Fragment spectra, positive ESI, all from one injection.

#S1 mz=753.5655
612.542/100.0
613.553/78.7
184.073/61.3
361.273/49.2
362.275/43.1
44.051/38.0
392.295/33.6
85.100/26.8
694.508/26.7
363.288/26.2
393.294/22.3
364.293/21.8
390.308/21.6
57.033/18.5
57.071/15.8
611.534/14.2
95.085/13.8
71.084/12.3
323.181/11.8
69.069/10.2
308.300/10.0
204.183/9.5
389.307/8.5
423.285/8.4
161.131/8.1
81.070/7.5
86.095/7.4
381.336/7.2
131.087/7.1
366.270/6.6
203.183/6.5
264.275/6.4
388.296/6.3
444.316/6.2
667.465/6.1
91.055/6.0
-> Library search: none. No formula scored well. Small ions: 95.085 C7H11+, 91.055 C7H7+, 81.070 C6H9+, 69.069 C5H9+, 57.071 C4H9+, 57.033 C3H5O+. It comes off at 6.5 min.

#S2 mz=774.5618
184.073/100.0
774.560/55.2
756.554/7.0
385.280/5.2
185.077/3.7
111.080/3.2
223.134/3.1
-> Probably PC 34:2;O, C42H80NO9P, as [M+H]+. Confidence 0.80. It comes off at 6.4 min.
Peaks: 184.073: C5H15NO4P+; 756.554: C42H79NO8P+ loss of H2O; 774.560: precursor

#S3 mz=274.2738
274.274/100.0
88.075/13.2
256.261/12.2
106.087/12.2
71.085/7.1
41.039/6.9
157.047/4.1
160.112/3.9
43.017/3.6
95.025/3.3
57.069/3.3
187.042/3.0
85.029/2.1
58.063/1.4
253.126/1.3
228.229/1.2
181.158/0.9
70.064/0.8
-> Tentatively Lauryldiethanolamine, CCCCCCCCCCCCN(CCO)CCO or a related isomer (C16H35NO2, [M+H]+). Confidence 0.60. It comes off at 6.5 min.
Peaks: 41.039: C3H5+; 43.017: C2H3O+; 71.085: C5H11+; 88.075: C4H10NO+; 106.087: C4H12NO2+; 274.274: precursor
Structure candidates, most likely first: Lauryldiethanolamine, CCCCCCCCCCCCN(CCO)CCO as [M+H]+, p=39%; Palmitic acid, CCCCCCCCCCCCCCCC(=O)O as [M+NH4]+, p=34%; not listed, p=27%

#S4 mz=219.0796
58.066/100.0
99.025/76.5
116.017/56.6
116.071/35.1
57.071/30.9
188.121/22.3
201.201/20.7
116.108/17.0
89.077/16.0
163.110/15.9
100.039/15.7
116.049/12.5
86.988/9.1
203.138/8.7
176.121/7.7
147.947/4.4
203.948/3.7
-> Best ion formula, uncertain: C8H15N2O3S+. Confidence 0.58. It comes off at 6.4 min.
Peaks: 57.071: C4H9+; 58.066: C3H8N+; 100.039: C4H6NO2+; 116.017: C4H6NOS+; 116.049: C8H6N+; 116.071: C5H10NO2+

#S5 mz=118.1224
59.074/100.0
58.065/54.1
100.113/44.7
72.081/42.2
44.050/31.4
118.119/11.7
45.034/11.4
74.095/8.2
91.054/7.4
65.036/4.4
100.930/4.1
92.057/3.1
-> Likely N,N-Diethylethanolamine, CCN(CC)CCO (C6H15NO, [M+H]+). Likely class: Organonitrogen compounds. Confidence 0.80. It comes off at 6.3 min.
Peaks: 44.050: C2H6N+ loss of C4H10O; 45.034: C2H5O+ loss of C4H11N; 58.065: C3H8N+ loss of C3H8O; 72.081: C4H10N+ loss of C2H6O; 74.095: C4H12N+ loss of C2H4O; 100.113: C6H14N+ loss of H2O
Structure candidates for C6H15NO [M+H]+, most likely first: N,N-Diethylethanolamine, CCN(CC)CCO, p=80%; not listed, p=20%

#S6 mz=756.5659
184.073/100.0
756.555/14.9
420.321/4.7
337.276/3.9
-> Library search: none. Candidate ion formulas, none certain: C46H79NO5P+, score 0.08. It comes off at 6.2 min.

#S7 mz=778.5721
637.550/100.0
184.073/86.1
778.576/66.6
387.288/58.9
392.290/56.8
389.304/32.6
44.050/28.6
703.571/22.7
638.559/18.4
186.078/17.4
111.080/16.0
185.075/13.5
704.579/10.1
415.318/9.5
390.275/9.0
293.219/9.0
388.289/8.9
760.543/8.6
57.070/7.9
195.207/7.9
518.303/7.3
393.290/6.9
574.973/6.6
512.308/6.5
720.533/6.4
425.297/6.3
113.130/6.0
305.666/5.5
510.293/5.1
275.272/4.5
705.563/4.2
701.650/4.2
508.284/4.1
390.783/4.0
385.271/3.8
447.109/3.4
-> Ion formula C45H81NO7P+; adduct and structure open. Likely class: Glycerophospholipids. Confidence 0.90. It comes off at 6.4 min.
Peaks: 44.050: C2H6N+; 57.070: C4H9+; 111.080: C7H11O+; 184.073: C5H15NO4P+; 275.272: C20H35+; 387.288: C25H39O3+; 389.304: C25H41O3+; 390.275: C20H41NO4P+; 392.290: C20H43NO4P+; 415.318: C27H43O3+; 508.284: C27H43NO6P+; 638.559: C39H77NO3P+; 720.533: C42H75NO6P+ loss of C3H6O; 778.576: precursor

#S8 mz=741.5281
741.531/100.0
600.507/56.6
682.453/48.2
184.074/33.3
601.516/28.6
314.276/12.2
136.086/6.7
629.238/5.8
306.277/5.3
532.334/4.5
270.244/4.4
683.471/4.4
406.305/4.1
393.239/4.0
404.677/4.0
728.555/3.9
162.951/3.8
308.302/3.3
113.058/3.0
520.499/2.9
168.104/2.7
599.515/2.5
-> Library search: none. No formula scored well. Precursor loses C3H9N to 682.453, C2H8NO4P to 600.507. Small ions: 136.086 C7H10N3+. It comes off at 6.2 min.

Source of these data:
Sample origin: Homo sapiens
Mass spectrometer: 6545 Q-TOF LC/MS
Sample: dose: 10 uL injection
Dataset: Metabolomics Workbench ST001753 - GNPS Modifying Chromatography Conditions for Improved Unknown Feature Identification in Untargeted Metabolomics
